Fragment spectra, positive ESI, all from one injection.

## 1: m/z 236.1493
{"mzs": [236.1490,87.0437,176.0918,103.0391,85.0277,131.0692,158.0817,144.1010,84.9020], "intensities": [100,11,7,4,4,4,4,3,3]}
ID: Ion C10H22NO5+, likely [M+H]+ of C10H21NO5; structure open. Estimated probability 0.75. Observed at 1.8 min.
Peaks: 85.0277 C4H5O2+; 87.0437 C4H7O2+; 103.0391 C4H7O3+; 131.0692 C6H11O3+; 144.1010 C7H14NO2+ (C3H8O3 lost); 176.0918 C7H14NO4+ (C3H8O lost); 236.1490 C10H22NO5+ precursor

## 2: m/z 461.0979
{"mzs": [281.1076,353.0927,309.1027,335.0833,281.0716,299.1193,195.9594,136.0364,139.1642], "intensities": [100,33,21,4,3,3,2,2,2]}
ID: Formula candidates: C16H21N4O10S+, score 0.31. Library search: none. Observed at 1.8 min.

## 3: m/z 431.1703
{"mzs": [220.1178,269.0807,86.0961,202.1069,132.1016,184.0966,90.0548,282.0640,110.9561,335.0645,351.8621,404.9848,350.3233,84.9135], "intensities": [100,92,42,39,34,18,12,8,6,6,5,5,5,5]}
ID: Low-mass fragments fit 132.1016 C6H14NO2+, 90.0548 C3H8NO2+, 86.0961 C5H12N+. Often a marker: 86.0961 (leucine or isoleucine immonium); isomers are possible. No formula scored well. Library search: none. Observed at 1.9 min.

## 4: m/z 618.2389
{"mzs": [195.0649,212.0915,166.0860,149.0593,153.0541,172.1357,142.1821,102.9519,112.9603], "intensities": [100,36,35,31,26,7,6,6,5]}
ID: Ion formula probably C27H40NO15+. Estimated probability 0.51. Observed at 2.7 min.
Peaks: 149.0593 C9H9O2+; 153.0541 C8H9O3+; 166.0860 C9H12NO2+; 195.0649 C10H11O4+; 212.0915 C10H14NO4+

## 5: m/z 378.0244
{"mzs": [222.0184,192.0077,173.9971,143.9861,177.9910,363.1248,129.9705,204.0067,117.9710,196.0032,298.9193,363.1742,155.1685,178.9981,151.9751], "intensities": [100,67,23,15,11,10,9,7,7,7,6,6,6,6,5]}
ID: Formula candidates: C11H12N3O10S+, score 0.10. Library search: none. Observed at 2.8 min.

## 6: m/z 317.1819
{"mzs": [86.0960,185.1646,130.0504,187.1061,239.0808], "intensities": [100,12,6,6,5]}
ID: Low-mass fragments fit 86.0960 C5H12N+. Often a marker: 86.0960 (leucine or isoleucine immonium); isomers are possible. Formula candidates: C13H25N4O5+, score 0.09. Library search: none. Observed at 2.9 min.

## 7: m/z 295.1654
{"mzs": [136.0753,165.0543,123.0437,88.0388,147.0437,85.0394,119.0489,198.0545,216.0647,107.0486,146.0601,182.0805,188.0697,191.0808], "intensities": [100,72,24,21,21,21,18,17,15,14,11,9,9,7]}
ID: Ion C15H23N2O4+, likely [M+H]+ of C15H22N2O4; structure open. Estimated probability 0.70. Observed at 3.2 min.
Structure candidates for C15H22N2O4 [M+H]+, most likely first: 0.19 H-Leu-Tyr-OH, CC(C)CC(N)C(=O)NC(Cc1ccc(O)cc1)C(=O)O; 0.10 Ile-Tyr, CCC(C)C(N)C(=O)NC(Cc1ccc(O)cc1)C(=O)O; 0.04 3-(4-hydroxyphenyl)-2-(pentylcarbamoylamino)propanoic acid, CCCCCNC(=O)NC(Cc1ccc(O)cc1)C(=O)O; 0.03 H-Tyr-Leu-OH, CC(C)CC(NC(=O)C(N)Cc1ccc(O)cc1)C(=O)O; 0.64 something else
Peaks: 85.0394 C3H5N2O+; 88.0388 C3H6NO2+; 107.0486 C7H7O+; 119.0489 C8H7O+; 123.0437 C7H7O2+; 136.0753 C8H10NO+; 146.0601 C9H8NO+; 147.0437 C9H7O2+; 165.0543 C9H9O3+; 182.0805 C9H12NO3+; 191.0808 C10H11N2O2+

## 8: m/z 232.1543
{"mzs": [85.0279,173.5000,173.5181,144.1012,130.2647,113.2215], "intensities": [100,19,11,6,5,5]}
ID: Composition C11H22NO4+; not identified further. Estimated probability 1.00. Observed at 4.4 min.
Peaks: 85.0279 C4H5O2+; 144.1012 C7H14NO2+ (C4H8O2 lost)

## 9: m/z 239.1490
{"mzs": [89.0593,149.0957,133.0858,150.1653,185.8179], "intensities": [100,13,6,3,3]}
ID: [M+H]+ of C10H22O6; best candidate, uncertain: pentaethylene glycol, OCCOCCOCCOCCOCCO. Estimated probability 0.51. Observed at 4.8 min.
Structure candidates for C10H22O6 [M+H]+, most likely first: 0.51 pentaethylene glycol, OCCOCCOCCOCCOCCO; 0.49 something else
Peaks: 89.0593 C4H9O2+; 133.0858 C6H13O3+; 149.0957 C10H13O+ (H10O5 lost)

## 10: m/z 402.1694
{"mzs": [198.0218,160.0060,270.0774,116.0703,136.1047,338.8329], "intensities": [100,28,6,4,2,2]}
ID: Formula candidates: C17H28N3O6S+, score 0.49. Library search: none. Observed at 5.4 min.

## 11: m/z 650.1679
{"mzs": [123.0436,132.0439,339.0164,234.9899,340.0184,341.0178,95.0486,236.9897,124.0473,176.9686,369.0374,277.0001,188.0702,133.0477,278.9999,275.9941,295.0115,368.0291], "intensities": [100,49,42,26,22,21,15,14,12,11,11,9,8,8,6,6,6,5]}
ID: Low-mass fragments fit 123.0436 C7H7O2+, 95.0486 C6H7O+. No formula scored well. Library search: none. Observed at 5.8 min.

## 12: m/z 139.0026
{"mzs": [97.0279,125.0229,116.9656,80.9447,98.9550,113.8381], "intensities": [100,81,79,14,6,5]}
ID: Likely inorganic or metal-containing ion. Estimated probability 0.80. Observed at 5.9 min.

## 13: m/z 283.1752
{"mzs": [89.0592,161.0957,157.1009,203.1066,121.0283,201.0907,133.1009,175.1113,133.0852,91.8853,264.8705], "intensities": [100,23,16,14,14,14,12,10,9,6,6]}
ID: [M+H]+ of C12H26O7; best candidate, uncertain: Hexaethylene glycol, OCCOCCOCCOCCOCCOCCO. Estimated probability 0.61. Observed at 5.9 min.
Structure candidates for C12H26O7 [M+H]+, most likely first: 0.61 Hexaethylene glycol, OCCOCCOCCOCCOCCOCCO; 0.39 something else
Peaks: 89.0592 C4H9O2+; 121.0283 C7H5O2+; 133.0852 C6H13O3+; 133.1009 C10H13+

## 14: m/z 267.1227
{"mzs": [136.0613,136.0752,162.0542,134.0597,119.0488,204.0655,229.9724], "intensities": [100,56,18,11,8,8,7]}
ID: Low-mass fragments fit 136.0752 C8H10NO+. Often a marker: 136.0752 (tyrosine immonium); isomers are possible. No formula scored well. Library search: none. Observed at 6.1 min.

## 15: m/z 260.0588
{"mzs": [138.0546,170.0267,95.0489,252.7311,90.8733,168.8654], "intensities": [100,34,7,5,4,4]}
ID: Ion C10H14NO5S+, likely [M+H]+ of C10H13NO5S; structure open. Estimated probability 0.74. Observed at 6.6 min.
Peaks: 95.0489 C6H7O+; 138.0546 C7H8NO2+; 170.0267 C7H8NO2S+ (C3H6O3 lost)

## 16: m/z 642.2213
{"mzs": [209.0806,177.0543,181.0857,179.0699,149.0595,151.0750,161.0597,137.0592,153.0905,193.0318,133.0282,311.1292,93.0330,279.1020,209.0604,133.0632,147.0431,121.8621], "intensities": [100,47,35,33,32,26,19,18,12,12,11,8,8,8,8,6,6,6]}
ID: Low-mass fragments fit 153.0905 C9H13O2+, 151.0750 C9H11O2+, 137.0592 C8H9O2+, 93.0330 C6H5O+. No formula scored well. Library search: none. Observed at 7.0 min.

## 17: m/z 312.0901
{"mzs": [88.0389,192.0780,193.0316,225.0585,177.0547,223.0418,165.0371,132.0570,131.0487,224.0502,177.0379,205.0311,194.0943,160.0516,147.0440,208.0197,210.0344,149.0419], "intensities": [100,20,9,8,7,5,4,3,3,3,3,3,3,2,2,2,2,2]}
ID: Ion formula probably C14H18NO5S+. Estimated probability 0.65. Observed at 7.7 min.
Peaks: 88.0389 C3H6NO2+; 177.0547 C10H9O3+; 192.0780 C11H12O3+•; 193.0316 C10H9O2S+; 223.0418 C11H11O3S+ (C3H7NO2 lost)

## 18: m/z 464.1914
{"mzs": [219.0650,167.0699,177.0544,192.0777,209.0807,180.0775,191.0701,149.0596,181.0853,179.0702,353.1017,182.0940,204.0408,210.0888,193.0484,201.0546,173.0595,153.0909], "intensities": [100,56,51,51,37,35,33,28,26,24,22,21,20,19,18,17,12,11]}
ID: Ion C23H30NO9+, likely [M+NH4]+ of C23H26O9; structure open. Estimated probability 0.80. Observed at 8.0 min.
Peaks: 149.0596 C9H9O2+; 153.0909 C9H13O2+; 167.0699 C9H11O3+; 173.0595 C11H9O2+; 177.0544 C10H9O3+; 179.0702 C10H11O3+; 180.0775 C10H12O3+•; 181.0853 C10H13O3+; 182.0940 C10H14O3+•; 191.0701 C11H11O3+; 192.0777 C11H12O3+•; 193.0484 C10H9O4+; 201.0546 C12H9O3+; 204.0408 C11H8O4+•; 209.0807 C11H13O4+; 210.0888 C11H14O4+•; 219.0650 C12H11O4+; 353.1017 C20H17O6+

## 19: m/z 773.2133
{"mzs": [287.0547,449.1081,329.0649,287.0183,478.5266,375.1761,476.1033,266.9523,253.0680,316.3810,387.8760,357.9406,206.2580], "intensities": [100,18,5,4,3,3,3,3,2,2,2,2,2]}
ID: Likely Kaempferol 3-sophoroside-7-glucoside, O=c1c(OC2OC(CO)C(O)C(O)C2OC2OC(CO)C(O)C(O)C2O)c(-c2ccc(O)cc2)oc2cc(OC3OC(CO)C(O)C(O)C3O)cc(O)c12 or a close isomer (C33H40O21, [M+H]+). Estimated probability 0.70. Observed at 8.1 min.
Peaks: 287.0547 C15H11O6+; 329.0649 C17H13O7+

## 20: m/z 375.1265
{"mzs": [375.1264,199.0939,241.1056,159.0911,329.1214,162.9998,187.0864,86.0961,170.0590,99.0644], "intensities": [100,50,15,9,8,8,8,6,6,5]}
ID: Losses from the precursor: C6H8O6 to 199.0939. Low-mass fragments fit 159.0911 C10H11N2+, 86.0961 C5H12N+. Often a marker: 159.0911 (tryptophan immonium); isomers are possible. No formula scored well. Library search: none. Observed at 8.3 min.

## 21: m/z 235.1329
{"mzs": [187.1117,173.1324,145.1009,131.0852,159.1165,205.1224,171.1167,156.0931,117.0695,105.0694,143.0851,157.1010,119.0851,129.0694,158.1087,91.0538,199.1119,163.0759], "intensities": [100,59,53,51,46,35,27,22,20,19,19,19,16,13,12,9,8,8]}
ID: Ion C14H19O3+, likely [M+H]+ of C14H18O3; structure open. Estimated probability 0.76. Observed at 8.4 min.
Structure candidates for C14H18O3 [M+H]+, most likely first: 0.07 Pterosin G, Cc1cc2c(c(C)c1CCO)C(=O)C(CO)C2; 0.04 CC1=CC2CC(C)(C)C(O)C2C2=C1COC2=O; 0.89 something else
Peaks: 91.0538 C7H7+; 105.0694 C8H9+; 117.0695 C9H9+; 119.0851 C9H11+; 129.0694 C10H9+; 131.0852 C10H11+; 143.0851 C11H11+ (C3H8O3 lost); 145.1009 C11H13+ (C3H6O3 lost); 156.0931 C12H12+•; 157.1010 C12H13+ (C2H6O3 lost); 158.1087 C12H14+•; 159.1165 C12H15+ (C2H4O3 lost); 171.1167 C13H15+ (CH2O2 + H2O lost); 173.1324 C13H17+ (CH2O3 lost); 187.1117 C13H15O+ (CH4O2 lost); 199.1119 C14H15O+ (2 H2O lost); 205.1224 C13H17O2+ (CH2O lost)

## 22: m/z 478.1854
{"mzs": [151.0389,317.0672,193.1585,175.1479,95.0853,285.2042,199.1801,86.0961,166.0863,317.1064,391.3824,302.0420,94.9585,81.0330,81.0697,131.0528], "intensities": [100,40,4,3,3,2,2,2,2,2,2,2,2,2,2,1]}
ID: Formula candidates: C19H32N3O9S+, score 0.25. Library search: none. Observed at 9.5 min.

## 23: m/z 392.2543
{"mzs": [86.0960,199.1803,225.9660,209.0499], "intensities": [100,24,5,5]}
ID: Ion C21H34N3O4+, likely [M+H]+ of C21H33N3O4; structure open. Estimated probability 0.85. Observed at 9.6 min.
Structure candidates for C21H33N3O4 [M+H]+, most likely first: 0.24 Leu-Ile-Phe, CCC(C)C(NC(=O)C(N)CC(C)C)C(=O)NC(Cc1ccccc1)C(=O)O; 0.08 Ile-Ile-Phe, CCC(C)C(N)C(=O)NC(C(=O)NC(Cc1ccccc1)C(=O)O)C(C)CC; 0.06 Ile-Leu-Phe, CCC(C)C(N)C(=O)NC(CC(C)C)C(=O)NC(Cc1ccccc1)C(=O)O; 0.62 something else
Peaks: 86.0960 C5H12N+; 199.1803 C11H23N2O+

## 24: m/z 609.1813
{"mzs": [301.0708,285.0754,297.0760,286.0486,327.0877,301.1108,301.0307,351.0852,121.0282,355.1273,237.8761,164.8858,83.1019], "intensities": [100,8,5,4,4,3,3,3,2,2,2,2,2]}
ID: Composition C28H33O15+; not identified further. Observed at 9.6 min.

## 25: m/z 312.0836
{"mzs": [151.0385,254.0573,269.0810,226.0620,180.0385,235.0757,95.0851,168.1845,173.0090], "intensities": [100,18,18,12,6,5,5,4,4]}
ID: Low-mass fragments fit 95.0851 C7H11+. Formula candidates: C15H13F3NO3+, score 0.43. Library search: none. Observed at 10.4 min.

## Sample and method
Acquired on: Orbitrap Fusion
Method: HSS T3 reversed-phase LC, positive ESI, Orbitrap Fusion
Run type: pooled QC
Study: Sorghum Root Metabolomics
